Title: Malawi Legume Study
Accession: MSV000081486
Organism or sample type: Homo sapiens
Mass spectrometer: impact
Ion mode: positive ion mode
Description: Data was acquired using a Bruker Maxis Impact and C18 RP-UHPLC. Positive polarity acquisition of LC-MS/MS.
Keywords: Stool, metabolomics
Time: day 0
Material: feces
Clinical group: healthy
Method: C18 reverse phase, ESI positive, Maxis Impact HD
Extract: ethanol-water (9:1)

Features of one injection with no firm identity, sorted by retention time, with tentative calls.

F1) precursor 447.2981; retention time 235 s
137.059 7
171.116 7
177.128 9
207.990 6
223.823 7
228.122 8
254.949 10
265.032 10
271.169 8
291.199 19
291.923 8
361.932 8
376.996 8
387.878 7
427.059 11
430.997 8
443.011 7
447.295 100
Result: Tentative composition C21H44NaO8+. Another ion of the same compound would help confirm this.

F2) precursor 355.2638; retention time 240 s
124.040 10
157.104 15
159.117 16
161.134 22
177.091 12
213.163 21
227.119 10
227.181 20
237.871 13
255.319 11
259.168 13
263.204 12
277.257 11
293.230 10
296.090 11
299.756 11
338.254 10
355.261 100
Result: Tentative composition C24H35O2+.

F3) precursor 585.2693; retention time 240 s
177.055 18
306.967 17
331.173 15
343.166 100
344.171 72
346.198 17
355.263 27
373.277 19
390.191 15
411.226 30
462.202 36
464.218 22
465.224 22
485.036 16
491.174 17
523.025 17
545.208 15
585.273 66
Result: Tentative composition C30H42NaO10+.
Fragment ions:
  177.055 C10H9O3+
  343.166 C22H24NaO2+
  373.277 C24H37O3+
  411.226 C18H35O10+
  585.273 C30H42NaO10+ precursor

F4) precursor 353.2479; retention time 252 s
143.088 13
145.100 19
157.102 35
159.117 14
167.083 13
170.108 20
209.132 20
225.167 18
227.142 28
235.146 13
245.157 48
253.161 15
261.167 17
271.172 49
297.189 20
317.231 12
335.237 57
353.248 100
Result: Tentative composition C24H33O2+.

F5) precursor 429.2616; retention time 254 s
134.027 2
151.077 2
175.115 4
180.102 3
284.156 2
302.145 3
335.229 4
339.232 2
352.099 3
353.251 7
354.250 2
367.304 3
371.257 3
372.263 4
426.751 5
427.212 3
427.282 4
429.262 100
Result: Tentative composition C24H38NaO5+.

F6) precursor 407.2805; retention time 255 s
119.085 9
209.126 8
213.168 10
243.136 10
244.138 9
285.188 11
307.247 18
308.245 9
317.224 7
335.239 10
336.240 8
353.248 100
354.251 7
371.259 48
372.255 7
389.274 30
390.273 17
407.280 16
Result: Composition C24H39O5+; not identified further. A better scan would help confirm this.
Fragment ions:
  119.085 C9H11+
  307.247 C16H35O5+
  335.239 C24H31O+ loss of H8O4
  353.248 C24H33O2+ loss of 3 H2O
  371.259 C24H35O3+ loss of 2 H2O
  407.280 C24H39O5+ precursor

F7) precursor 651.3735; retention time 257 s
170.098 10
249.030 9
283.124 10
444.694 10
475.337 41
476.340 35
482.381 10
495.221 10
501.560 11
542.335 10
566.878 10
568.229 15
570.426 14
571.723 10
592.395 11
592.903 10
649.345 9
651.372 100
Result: Tentative composition C33H56NaO11+.

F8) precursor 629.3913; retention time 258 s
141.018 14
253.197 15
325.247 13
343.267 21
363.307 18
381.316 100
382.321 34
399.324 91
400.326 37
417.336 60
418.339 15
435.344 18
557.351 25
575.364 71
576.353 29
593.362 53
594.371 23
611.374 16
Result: Tentative composition C33H57O11+. A better scan would help confirm this.

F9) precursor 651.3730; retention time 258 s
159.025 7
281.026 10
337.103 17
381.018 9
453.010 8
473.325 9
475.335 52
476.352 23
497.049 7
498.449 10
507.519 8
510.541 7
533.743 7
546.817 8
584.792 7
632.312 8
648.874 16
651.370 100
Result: Tentative composition C33H56NaO11+. A better scan would help confirm this.

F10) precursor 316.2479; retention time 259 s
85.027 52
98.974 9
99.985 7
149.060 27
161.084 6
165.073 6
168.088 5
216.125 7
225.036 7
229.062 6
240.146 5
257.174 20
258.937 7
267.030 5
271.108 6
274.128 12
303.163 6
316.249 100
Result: Tentative composition C17H34NO4+.

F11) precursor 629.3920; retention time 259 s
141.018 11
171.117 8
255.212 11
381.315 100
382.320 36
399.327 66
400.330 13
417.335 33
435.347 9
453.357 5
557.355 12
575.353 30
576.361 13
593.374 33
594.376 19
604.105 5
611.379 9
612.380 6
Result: Ion C33H57O11+, likely [M+H]+ of C33H56O11; structure open.

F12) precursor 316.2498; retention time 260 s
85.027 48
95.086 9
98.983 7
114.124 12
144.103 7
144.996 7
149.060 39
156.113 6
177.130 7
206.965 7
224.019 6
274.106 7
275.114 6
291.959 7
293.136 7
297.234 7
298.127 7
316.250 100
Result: Tentative composition C17H34NO4+.

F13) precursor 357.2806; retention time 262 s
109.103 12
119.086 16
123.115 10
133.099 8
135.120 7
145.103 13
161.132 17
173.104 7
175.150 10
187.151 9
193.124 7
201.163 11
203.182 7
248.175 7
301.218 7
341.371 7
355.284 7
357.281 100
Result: Composition C24H37O2+; not identified further.

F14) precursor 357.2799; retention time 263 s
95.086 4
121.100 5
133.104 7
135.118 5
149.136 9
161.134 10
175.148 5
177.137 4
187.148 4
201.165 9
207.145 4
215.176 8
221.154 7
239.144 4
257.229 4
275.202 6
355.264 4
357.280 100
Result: Composition C24H37O2+; not identified further.

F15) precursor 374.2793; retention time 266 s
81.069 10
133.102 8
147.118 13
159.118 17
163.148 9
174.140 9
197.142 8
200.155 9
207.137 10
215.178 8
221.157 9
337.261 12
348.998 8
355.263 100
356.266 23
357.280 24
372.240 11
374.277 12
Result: Ranked ion formulas (unconfirmed): C22H36N3O2+, score 0.61. The first would be C22H35N3O2 as [M+H]+. Under C22H36N3O2+: assigned ions: 215.178 C16H23+, 163.148 C12H19+, 159.118 C12H15+, 147.118 C11H15+, 133.102 C10H13+, 81.069 C6H9+.

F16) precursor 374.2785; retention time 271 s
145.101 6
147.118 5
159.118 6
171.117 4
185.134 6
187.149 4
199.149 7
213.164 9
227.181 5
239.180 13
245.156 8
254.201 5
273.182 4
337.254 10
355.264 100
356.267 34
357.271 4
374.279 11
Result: By mass alone: 159.118 C12H15+, 147.118 C11H15+, 145.101 C11H13+.

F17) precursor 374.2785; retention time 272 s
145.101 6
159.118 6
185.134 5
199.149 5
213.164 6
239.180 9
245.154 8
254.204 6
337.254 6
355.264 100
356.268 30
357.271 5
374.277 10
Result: Ranked ion formulas (unconfirmed): C22H36N3O2+, score 0.66. The first would be C22H35N3O2 as [M+H]+. Under C22H36N3O2+: fragment formulas: 245.154 C16H21O2+, 239.180 C18H23+, 213.164 C16H21+, 199.149 C15H19+, 185.134 C14H17+, 159.118 C12H15+, 145.101 C11H13+.

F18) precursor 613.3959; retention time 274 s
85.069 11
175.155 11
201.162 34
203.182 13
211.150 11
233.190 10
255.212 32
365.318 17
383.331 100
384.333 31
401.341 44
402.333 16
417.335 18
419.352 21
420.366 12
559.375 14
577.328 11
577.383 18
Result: Ion C33H57O10+, likely [M+H]+ of C33H56O10; structure open. Likely class: Steroids and steroid derivatives.
Fragment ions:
  211.150 C16H19+
  233.190 C16H25O+
  255.212 C19H27+
  383.331 C27H43O+
  401.341 C27H45O2+
  417.335 C27H45O3+
  419.352 C27H47O3+
Possible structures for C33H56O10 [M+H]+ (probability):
  cholestane-3,7,12,25-tetrol-3-glucuronide, CC(CCCC(C)(C)O)C1CCC2C3C(O)CC4CC(OC5OC(C(=O)O)C(O)C(O)C5O)CCC4(C)C3CC(O)C12C (39%)
  CC(C)CC(CC(C)C1CCC2C3C(O)CC4CC(O)CCC4(C)C3CC(O)C12C)OC1OC(C(=O)O)C(O)C(O)C1O (4%)
  other (57%)

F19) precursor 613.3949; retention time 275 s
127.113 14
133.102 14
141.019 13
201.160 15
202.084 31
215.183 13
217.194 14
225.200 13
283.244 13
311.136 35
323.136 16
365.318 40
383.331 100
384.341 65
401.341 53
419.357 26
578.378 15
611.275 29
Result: Tentative composition C33H57O10+.
Fragment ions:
  127.113 C8H15O+
  133.102 C10H13+
  141.019 C6H5O4+
  283.244 C21H31+
  311.136 C12H23O9+
  323.136 C13H23O9+
  383.331 C27H43O+
  401.341 C27H45O2+
Possible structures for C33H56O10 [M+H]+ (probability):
  cholestane-3,7,12,25-tetrol-3-glucuronide, CC(CCCC(C)(C)O)C1CCC2C3C(O)CC4CC(OC5OC(C(=O)O)C(O)C(O)C5O)CCC4(C)C3CC(O)C12C (15%)
  CC(C)CC(CC(C)C1CCC2C3C(O)CC4CC(O)CCC4(C)C3CC(O)C12C)OC1OC(C(=O)O)C(O)C(O)C1O (4%)
  other (81%)

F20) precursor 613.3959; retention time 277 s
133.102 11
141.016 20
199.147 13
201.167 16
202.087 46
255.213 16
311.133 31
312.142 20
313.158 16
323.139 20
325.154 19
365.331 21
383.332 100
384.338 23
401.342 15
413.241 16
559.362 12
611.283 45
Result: Tentative composition C33H57O10+. Likely class: Steroids and steroid derivatives.
Fragment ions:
  133.102 C10H13+
  255.213 C19H27+
  311.133 C12H23O9+
  313.158 C23H21O+
  383.332 C27H43O+
  401.342 C27H45O2+
  413.241 C18H37O10+
  559.362 C33H51O7+ loss of 3 H2O
Possible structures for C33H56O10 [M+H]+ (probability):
  cholestane-3,7,12,25-tetrol-3-glucuronide, CC(CCCC(C)(C)O)C1CCC2C3C(O)CC4CC(OC5OC(C(=O)O)C(O)C(O)C5O)CCC4(C)C3CC(O)C12C (32%)
  other (68%)

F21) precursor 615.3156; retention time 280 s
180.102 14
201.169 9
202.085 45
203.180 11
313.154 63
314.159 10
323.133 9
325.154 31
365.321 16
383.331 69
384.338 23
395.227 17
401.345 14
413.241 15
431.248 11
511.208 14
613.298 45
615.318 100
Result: Ion C33H44N4NaO6+, likely [M+Na]+ of C33H44N4O6; structure open. Likely class: Tetrapyrroles and derivatives.
Fragment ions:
  180.102 C10H14NO2+
  203.180 C15H23+
  511.208 C30H32NaO6+
  615.318 C33H44N4NaO6+ precursor
Possible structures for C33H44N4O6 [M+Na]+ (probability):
  Urobilinogen, CCC1=C(C)C(Cc2[nH]c(Cc3[nH]c(CC4NC(=O)C(C)=C4CC)c(C)c3CCC(=O)O)c(CCC(=O)O)c2C)NC1=O (52%)
  CCC1=C(C)C(Cc2[nH]c(Cc3[nH]c(CC4NC(=O)C(CC)=C4C)c(C)c3CCC(=O)O)c(CCC(=O)O)c2C)NC1=O (11%)
  other (37%)

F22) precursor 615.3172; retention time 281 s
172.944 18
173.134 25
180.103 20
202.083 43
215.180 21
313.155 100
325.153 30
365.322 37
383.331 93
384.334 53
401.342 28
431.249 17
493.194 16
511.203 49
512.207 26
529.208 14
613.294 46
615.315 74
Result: Ion C33H44N4NaO6+, likely [M+Na]+ of C33H44N4O6; structure open. A better scan would help confirm this.
Fragment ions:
  180.103 C10H14NO2+
  215.180 C16H23+
  512.207 C29H31NNaO6+
  529.208 C27H30N4NaO6+ loss of C6H14
  615.315 C33H44N4NaO6+ precursor
Possible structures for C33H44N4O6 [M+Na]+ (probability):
  Urobilinogen, CCC1=C(C)C(Cc2[nH]c(Cc3[nH]c(CC4NC(=O)C(C)=C4CC)c(C)c3CCC(=O)O)c(CCC(=O)O)c2C)NC1=O (29%)
  other (71%)

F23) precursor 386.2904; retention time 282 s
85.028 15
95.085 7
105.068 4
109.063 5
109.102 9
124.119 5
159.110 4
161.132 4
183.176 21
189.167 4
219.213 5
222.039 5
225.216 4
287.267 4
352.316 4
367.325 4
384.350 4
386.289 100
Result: Tentative composition C21H40NO5+.

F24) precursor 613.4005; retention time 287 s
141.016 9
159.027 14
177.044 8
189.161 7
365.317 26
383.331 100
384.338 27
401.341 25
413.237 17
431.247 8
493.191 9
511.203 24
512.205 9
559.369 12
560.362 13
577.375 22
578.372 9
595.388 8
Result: Composition C33H57O10+; not identified further. A better scan would help confirm this.
Fragment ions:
  383.331 C27H43O+
  401.341 C27H45O2+
  413.237 C18H37O10+
  577.375 C33H53O8+ loss of 2 H2O
  595.388 C33H55O9+ loss of H2O
Possible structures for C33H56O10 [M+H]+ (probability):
  cholestane-3,7,12,25-tetrol-3-glucuronide, CC(CCCC(C)(C)O)C1CCC2C3C(O)CC4CC(OC5OC(C(=O)O)C(O)C(O)C5O)CCC4(C)C3CC(O)C12C (16%)
  other (84%)

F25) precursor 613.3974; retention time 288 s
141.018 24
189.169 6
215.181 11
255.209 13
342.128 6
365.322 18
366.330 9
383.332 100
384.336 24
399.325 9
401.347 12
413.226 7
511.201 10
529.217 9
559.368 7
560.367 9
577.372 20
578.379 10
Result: [M+H]+ of C33H56O10; a weak lead is cholestane-3,7,12,25-tetrol-3-glucuronide, CC(CCCC(C)(C)O)C1CCC2C3C(O)CC4CC(OC5OC(C(=O)O)C(O)C(O)C5O)CCC4(C)C3CC(O)C12C or something close to it.
Fragment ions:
  141.018 C6H5O4+
  215.181 C16H23+
  383.332 C27H43O+
  399.325 C27H43O2+
  559.368 C33H51O7+ loss of 3 H2O
  577.372 C33H53O8+ loss of 2 H2O
Possible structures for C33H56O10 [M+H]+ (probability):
  cholestane-3,7,12,25-tetrol-3-glucuronide, CC(CCCC(C)(C)O)C1CCC2C3C(O)CC4CC(OC5OC(C(=O)O)C(O)C(O)C5O)CCC4(C)C3CC(O)C12C (20%)
  other (80%)
